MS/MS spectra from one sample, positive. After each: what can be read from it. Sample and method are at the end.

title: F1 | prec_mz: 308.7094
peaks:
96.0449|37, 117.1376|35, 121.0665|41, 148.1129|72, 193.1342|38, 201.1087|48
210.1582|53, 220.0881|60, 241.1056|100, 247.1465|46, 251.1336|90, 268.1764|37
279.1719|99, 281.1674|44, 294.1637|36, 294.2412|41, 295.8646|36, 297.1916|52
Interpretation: No formula scored well. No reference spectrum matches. The spectrum may be mixed. Elutes at 24.8 min. CE 15.

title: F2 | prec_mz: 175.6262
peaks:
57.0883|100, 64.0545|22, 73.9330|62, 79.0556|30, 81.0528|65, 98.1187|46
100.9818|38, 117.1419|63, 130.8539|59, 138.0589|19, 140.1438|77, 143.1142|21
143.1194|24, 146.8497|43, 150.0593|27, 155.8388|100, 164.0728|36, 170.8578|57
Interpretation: No formula scored well. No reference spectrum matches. Elutes at 24.8 min. CE 15.

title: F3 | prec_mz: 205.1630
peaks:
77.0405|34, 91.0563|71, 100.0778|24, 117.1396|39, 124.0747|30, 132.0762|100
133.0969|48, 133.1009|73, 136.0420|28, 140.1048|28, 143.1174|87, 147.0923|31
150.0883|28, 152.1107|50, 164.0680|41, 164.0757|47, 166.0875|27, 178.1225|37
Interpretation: No formula scored well. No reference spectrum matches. Elutes at 24.8 min. CE 15.

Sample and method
Acquired on: Waters SYNAPT G2-S
